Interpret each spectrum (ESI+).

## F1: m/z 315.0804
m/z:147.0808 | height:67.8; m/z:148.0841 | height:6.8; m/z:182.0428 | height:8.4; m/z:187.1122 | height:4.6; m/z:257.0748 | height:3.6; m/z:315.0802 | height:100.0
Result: [M+Na]+ of C10H16N2O8; best candidate, uncertain: EDTA, O=C(O)CN(CCN(CC(=O)O)CC(=O)O)CC(=O)O. This scan alone may not settle the call. Retention time: 5.3 min.
Possible structures for C10H16N2O8 [M+Na]+ (probability): EDTA, O=C(O)CN(CCN(CC(=O)O)CC(=O)O)CC(=O)O: 62%; C=COON(CCN(CC(=O)O)CC(=O)O)OOC=C: 3%; something else: 35%
Peak formulas, by exact mass: m/z 147.0808 C10H11O+; m/z 182.0428 C6H9NNaO4+; m/z 257.0748 C8H14N2NaO6+ loss of C2H2O2; m/z 315.0802 C10H16N2NaO8+ (precursor)

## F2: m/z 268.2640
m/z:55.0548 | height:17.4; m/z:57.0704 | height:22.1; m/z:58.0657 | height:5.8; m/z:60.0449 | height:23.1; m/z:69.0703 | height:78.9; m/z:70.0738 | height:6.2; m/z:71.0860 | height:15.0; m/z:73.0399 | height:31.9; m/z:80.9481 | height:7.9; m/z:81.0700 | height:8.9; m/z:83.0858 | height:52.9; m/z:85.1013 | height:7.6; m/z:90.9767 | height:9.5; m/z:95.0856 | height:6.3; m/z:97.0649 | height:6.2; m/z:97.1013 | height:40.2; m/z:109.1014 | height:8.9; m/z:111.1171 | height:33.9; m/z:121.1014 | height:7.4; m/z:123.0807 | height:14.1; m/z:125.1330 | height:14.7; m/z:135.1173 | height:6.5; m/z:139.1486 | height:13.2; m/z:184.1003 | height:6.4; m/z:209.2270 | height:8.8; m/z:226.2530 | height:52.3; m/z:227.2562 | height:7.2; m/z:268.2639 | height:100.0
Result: Ion formula probably C17H34NO+. Retention time: 5.3 min.
Peak formulas, by exact mass: m/z 55.0548 C4H7+; m/z 57.0704 C4H9+; m/z 58.0657 C3H8N+; m/z 60.0449 C2H6NO+; m/z 69.0703 C5H9+; m/z 71.0860 C5H11+; m/z 81.0700 C6H9+; m/z 83.0858 C6H11+; m/z 85.1013 C6H13+; m/z 95.0856 C7H11+; m/z 97.0649 C6H9O+; m/z 97.1013 C7H13+; m/z 109.1014 C8H13+; m/z 111.1171 C8H15+; m/z 121.1014 C9H13+; m/z 123.0807 C8H11O+; m/z 125.1330 C9H17+; m/z 135.1173 C10H15+; m/z 139.1486 C10H19+; m/z 209.2270 C15H29+ loss of C2H5NO; m/z 226.2530 C15H32N+ loss of C2H2O; m/z 268.2639 C17H34NO+ (precursor)

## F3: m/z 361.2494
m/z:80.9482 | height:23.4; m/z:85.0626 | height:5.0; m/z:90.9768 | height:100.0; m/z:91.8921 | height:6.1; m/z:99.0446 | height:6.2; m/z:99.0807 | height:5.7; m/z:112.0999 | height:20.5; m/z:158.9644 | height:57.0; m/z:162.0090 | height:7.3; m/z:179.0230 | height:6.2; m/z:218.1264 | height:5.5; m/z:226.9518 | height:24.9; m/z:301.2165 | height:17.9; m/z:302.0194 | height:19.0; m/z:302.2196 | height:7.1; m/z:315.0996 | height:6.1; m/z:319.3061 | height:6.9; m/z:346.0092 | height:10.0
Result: Fragments with one fitting formula: 99.0807 C6H11O+, 99.0446 C5H7O2+. Formula: undetermined. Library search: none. Retention time: 5.3 min.

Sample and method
Species: Rattus norvegicus
Mass spectrometer: Q Exactive
Sex: female
Title: Nicotine Feeding Response Metabolomics
